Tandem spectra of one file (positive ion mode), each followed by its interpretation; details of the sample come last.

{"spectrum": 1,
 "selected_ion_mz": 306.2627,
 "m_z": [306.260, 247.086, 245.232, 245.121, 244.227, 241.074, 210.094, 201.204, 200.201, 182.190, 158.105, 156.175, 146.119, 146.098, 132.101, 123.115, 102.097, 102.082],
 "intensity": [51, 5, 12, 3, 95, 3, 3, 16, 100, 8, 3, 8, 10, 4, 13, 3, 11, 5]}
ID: Tentative formulas, best first: C16H36NO4+ (score 0.56, explains 50%). If C16H36NO4+: assigned ions: 244.227 C14H30NO2+, 200.201 C12H26NO+, 156.175 C10H22N+. It comes off at 3.7 min.

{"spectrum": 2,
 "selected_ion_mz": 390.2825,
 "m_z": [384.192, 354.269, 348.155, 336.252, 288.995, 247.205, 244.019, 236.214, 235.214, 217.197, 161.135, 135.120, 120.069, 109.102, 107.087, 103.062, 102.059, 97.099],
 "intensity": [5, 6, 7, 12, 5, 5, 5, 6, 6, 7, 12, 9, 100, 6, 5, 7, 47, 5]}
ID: Tentative composition C20H40NO6+. A better scan would help confirm this. Much of the strong signal is not assigned to this ion. It comes off at 4.0 min.

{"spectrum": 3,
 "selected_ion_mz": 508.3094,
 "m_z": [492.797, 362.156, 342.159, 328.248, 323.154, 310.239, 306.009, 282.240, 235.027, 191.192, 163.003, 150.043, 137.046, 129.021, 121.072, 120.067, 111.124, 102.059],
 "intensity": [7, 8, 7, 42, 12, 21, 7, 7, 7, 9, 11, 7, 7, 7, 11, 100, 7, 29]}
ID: Tentative composition C24H46NO10+. Much of the strong signal is not assigned to this ion. It comes off at 4.0 min.

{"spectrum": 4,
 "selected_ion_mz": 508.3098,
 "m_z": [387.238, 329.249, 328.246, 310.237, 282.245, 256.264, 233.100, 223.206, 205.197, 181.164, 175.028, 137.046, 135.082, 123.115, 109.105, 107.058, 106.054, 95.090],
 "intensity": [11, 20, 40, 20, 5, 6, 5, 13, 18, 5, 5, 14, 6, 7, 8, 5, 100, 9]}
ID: Tentative composition C24H46NO10+. A better scan would help confirm this. It comes off at 4.1 min.

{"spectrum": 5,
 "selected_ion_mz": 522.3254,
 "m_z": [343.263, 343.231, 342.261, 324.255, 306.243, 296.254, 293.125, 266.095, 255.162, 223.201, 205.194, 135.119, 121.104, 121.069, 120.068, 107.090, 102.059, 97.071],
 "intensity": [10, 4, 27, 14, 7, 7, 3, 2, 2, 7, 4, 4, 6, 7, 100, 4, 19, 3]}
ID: Tentative composition C25H48NO10+. A better scan would help confirm this. Much of the strong signal is not assigned to this ion. It comes off at 4.2 min.

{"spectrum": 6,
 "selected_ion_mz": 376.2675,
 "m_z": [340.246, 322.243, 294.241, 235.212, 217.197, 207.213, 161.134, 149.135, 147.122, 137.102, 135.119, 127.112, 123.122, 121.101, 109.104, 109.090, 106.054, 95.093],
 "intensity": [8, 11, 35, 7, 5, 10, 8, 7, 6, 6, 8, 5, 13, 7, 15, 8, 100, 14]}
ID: Ion formula C19H38NO6+; adduct and structure open. A better scan would help confirm this. Much of the strong signal is not assigned to this ion. It comes off at 4.3 min.

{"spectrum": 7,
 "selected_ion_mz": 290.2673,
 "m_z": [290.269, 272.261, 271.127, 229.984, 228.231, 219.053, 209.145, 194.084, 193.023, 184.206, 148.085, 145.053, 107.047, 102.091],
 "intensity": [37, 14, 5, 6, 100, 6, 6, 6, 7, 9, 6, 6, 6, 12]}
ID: Likely formula C16H35NO3 ([M+H]+, ion C16H36NO3+). Confidence 0.77. It comes off at 4.4 min.
Fragment ions: 102.091: C5H12NO+; 184.206: C12H26N+; 228.231: C14H30NO+ loss of C2H6O2; 272.261: C16H34NO2+ loss of H2O; 290.269: precursor
Structure candidates for C16H35NO3 [M+H]+, most likely first: N,N-bis(2-hydroxyethyl)dodecan-1-amine oxide, CCCCCCCCCCCC[N+]([O-])(CCO)CCO, p=0.23; 2-[decyl-[2-(2-hydroxyethoxy)ethyl]amino]ethanol, CCCCCCCCCCN(CCO)CCOCCO, p=0.21; 1-[bis(2-hydroxyethyl)amino]dodecan-2-ol, CCCCCCCCCCC(O)CN(CCO)CCO, p=0.05; other, p=0.51

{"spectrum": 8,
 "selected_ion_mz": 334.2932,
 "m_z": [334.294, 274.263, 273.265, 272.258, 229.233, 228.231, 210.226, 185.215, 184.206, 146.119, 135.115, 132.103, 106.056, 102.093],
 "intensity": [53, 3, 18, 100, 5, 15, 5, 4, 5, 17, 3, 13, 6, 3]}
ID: Tentatively 2-[2-[decyl-[2-(2-hydroxyethoxy)ethyl]amino]ethoxy]ethanol, CCCCCCCCCCN(CCOCCO)CCOCCO or a related isomer (C18H39NO4, [M+H]+). Likely class: Organonitrogen compounds. A better scan would help confirm this. Confidence 0.69. It comes off at 4.4 min.
Fragment ions: 132.103: C6H14NO2+; 146.119: C7H16NO2+; 184.206: C12H26N+; 228.231: C14H30NO+; 272.258: C16H34NO2+ loss of C2H6O2; 334.294: precursor
Structure candidates for C18H39NO4 [M+H]+, most likely first: 2-[2-[decyl-[2-(2-hydroxyethoxy)ethyl]amino]ethoxy]ethanol, CCCCCCCCCCN(CCOCCO)CCOCCO, p=0.69; other, p=0.31

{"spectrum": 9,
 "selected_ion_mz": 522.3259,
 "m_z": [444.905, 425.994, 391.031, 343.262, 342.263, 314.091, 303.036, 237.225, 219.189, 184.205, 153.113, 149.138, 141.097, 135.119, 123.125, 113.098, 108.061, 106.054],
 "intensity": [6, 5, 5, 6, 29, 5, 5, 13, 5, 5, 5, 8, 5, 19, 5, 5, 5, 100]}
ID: Tentative composition C25H48NO10+. Much of the strong signal is not assigned to this ion. It comes off at 4.5 min.

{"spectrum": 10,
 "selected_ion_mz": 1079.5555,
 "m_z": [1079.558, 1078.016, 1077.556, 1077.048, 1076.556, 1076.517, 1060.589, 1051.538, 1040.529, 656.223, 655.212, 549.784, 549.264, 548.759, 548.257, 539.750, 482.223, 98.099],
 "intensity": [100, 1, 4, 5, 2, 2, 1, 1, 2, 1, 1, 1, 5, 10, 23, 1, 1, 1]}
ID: Tentative composition C49H76N12NaO14+. This ion alone may not settle the call. It comes off at 4.7 min.

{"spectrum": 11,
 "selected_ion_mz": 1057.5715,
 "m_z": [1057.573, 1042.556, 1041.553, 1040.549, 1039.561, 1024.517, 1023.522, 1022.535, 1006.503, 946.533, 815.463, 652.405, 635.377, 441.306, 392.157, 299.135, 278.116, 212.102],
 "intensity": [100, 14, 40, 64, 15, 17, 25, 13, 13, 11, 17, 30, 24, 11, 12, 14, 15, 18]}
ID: Likely formula C49H76N12O14 ([M+H]+, ion C49H77N12O14+). Confidence 0.75. It comes off at 4.8 min.
Fragment ions: 1022.535: C49H72N11O13+ loss of H2O + NH3; 1023.522: C48H71N12O13+ loss of CH6O; 1039.561: C49H75N12O13+ loss of H2O; 1040.549: C49H74N11O14+ loss of NH3; 1057.573: precursor

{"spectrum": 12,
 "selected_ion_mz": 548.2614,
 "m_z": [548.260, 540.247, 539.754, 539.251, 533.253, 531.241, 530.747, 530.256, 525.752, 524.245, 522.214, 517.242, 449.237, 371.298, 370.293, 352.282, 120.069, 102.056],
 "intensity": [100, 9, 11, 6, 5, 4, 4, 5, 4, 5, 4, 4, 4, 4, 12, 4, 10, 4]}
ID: Mass differences fit H2O to 530.256. Small ions: 102.056 C4H8NO2+. It comes off at 4.8 min.

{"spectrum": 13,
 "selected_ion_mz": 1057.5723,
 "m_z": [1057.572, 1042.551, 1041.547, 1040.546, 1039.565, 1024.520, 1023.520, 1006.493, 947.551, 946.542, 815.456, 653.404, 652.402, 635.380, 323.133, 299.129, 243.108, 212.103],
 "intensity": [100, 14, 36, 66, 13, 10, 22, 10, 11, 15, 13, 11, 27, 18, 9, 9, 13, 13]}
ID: Likely formula C49H76N12O14 ([M+H]+, ion C49H77N12O14+). Confidence 0.75. It comes off at 4.8 min.
Fragment ions: 212.103: C9H14N3O3+; 1023.520: C48H71N12O13+ loss of CH6O; 1039.565: C49H75N12O13+ loss of H2O; 1040.546: C49H74N11O14+ loss of NH3; 1041.547: C48H73N12O14+ loss of CH4; 1057.572: precursor

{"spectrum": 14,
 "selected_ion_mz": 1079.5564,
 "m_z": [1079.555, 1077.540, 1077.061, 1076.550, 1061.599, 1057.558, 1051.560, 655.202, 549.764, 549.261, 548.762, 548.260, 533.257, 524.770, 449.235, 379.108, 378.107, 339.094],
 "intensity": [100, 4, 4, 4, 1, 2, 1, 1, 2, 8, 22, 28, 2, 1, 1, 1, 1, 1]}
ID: Tentative composition C49H76N12NaO14+. This ion alone may not settle the call. It comes off at 4.8 min.

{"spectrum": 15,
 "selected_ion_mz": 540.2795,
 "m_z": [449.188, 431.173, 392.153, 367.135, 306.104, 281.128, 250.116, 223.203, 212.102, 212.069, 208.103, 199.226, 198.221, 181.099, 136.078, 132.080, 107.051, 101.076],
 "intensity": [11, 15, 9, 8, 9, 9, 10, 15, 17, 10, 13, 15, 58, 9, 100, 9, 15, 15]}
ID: Small ions: 107.051 C7H7O+. It comes off at 4.8 min.

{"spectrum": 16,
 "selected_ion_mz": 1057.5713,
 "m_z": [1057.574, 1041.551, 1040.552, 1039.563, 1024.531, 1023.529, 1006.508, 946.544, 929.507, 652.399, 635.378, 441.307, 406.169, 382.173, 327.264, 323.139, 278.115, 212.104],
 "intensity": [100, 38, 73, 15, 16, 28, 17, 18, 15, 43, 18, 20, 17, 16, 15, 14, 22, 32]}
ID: Likely formula C49H76N12O14 ([M+H]+, ion C49H77N12O14+). Confidence 0.72. It comes off at 4.8 min.
Fragment ions: 212.104: C9H14N3O3+; 1023.529: C48H71N12O13+ loss of CH6O; 1039.563: C49H75N12O13+ loss of H2O; 1040.552: C49H74N11O14+ loss of NH3; 1057.574: precursor

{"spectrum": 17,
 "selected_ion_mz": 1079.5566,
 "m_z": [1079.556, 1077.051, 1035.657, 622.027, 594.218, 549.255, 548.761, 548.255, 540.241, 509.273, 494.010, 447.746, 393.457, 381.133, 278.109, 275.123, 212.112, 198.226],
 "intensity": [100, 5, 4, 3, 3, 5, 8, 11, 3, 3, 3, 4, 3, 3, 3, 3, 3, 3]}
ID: Tentative composition C49H76N12NaO14+. This ion alone may not settle the call. It comes off at 4.8 min.

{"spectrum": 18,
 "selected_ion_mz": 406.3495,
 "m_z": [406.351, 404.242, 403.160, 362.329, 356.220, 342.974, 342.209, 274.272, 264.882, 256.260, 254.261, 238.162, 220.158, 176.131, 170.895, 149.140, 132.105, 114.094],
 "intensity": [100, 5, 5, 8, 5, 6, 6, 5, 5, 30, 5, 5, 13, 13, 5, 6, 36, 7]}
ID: Tentative composition C22H48NO5+. A better scan would help confirm this. It comes off at 4.8 min.

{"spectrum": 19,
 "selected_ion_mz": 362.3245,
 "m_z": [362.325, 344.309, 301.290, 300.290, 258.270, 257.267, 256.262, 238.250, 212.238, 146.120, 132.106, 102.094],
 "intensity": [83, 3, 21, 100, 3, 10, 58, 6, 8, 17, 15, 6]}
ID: Tentative composition C20H44NO4+. A better scan would help confirm this. Confidence 0.69. It comes off at 5.0 min.
Fragment ions: 212.238: C14H30N+; 256.262: C16H34NO+; 300.290: C18H38NO2+ loss of C2H6O2; 362.325: precursor

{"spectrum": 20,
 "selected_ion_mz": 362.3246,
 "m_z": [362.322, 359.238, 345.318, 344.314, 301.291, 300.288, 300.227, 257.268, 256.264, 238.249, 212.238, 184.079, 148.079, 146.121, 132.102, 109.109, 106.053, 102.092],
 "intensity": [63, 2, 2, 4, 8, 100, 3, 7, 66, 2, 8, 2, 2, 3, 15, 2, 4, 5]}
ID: Tentative formulas, best first: C20H44NO4+ (score 0.83, explains 60%). If C20H44NO4+: fragment formulas: 300.288 C18H38NO2+, 256.264 C16H34NO+, 212.238 C14H30N+, 132.102 C6H14NO2+, 102.092 C5H12NO+. It comes off at 5.1 min.

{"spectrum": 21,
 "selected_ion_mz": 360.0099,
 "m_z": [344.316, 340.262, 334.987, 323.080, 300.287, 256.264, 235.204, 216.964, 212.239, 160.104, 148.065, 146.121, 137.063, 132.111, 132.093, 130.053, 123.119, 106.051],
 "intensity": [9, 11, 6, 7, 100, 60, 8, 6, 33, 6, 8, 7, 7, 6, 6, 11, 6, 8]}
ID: Small ions: 123.119 C9H15+, 106.051 C3H8NO3+. It comes off at 5.1 min.

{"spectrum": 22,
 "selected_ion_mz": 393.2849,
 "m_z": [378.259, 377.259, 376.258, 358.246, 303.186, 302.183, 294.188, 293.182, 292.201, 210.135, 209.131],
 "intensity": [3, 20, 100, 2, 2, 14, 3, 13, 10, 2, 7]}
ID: Tentatively CC(C)(C)C(=O)Nc1cc(NC(=O)C(C)(C)C)cc(NC(=O)C(C)(C)C)c1 (C21H33N3O3, [M+NH4]+). Confidence 0.65. It comes off at 5.2 min.
Fragment ions: 292.201: C16H26N3O2+; 376.258: C21H34N3O3+ loss of NH3
Structure candidates for C21H33N3O3 [M+NH4]+, most likely first: CC(C)(C)C(=O)Nc1cc(NC(=O)C(C)(C)C)cc(NC(=O)C(C)(C)C)c1, p=0.65; N-[3,5-bis(2-methylbutanoylamino)phenyl]-2-methylbutanamide, CCC(C)C(=O)Nc1cc(NC(=O)C(C)CC)cc(NC(=O)C(C)CC)c1, p=0.05; other, p=0.30

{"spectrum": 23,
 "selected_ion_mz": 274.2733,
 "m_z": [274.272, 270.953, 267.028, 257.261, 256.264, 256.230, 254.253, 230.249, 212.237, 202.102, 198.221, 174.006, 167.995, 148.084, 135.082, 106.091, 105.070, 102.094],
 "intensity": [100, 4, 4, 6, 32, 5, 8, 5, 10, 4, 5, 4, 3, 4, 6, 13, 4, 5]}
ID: Likely formula C16H35NO2 ([M+H]+, ion C16H36NO2+). It comes off at 5.4 min.

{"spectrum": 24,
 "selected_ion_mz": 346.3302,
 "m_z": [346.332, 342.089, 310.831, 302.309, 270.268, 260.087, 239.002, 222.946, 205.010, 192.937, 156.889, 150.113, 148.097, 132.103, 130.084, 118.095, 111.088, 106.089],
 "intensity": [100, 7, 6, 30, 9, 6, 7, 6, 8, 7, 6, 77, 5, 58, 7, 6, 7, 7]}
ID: Likely formula C20H44NO3 ([M]+, ion C20H44NO3+). Likely class: Organonitrogen compounds. A better scan would help confirm this. Confidence 0.84. It comes off at 5.4 min.
Fragment ions: 132.103: C6H14NO2+; 148.097: C6H14NO3+; 150.113: C6H16NO3+; 302.309: C18H40NO2+ loss of C2H4O; 346.332: precursor
Structure candidates for C20H44NO3 [M]+, most likely first: tris(2-hydroxyethyl)-tetradecylazanium, CCCCCCCCCCCCCC[N+](CCO)(CCO)CCO, p=0.45; other, p=0.55

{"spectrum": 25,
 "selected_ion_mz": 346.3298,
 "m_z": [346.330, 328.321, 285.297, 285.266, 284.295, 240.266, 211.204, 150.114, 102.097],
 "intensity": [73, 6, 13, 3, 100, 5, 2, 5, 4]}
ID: Likely formula C20H44NO3 ([M]+, ion C20H44NO3+). Likely class: Organonitrogen compounds. A better scan would help confirm this. Confidence 0.76. It comes off at 5.6 min.
Fragment ions: 150.114: C6H16NO3+; 284.295: C18H38NO+ loss of C2H6O2; 328.321: C20H42NO2+ loss of H2O; 346.330: precursor
Structure candidates for C20H44NO3 [M]+, most likely first: tris(2-hydroxyethyl)-tetradecylazanium, CCCCCCCCCCCCCC[N+](CCO)(CCO)CCO, p=0.20; other, p=0.80

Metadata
Organism or sample type: Bacillus subtilis
Acquired on: maXis
Run details: genotype: morphotype T; strain: EA-CB0015
Project: Morphotypes of Bacillus subtilis EA-CB0015
Tags: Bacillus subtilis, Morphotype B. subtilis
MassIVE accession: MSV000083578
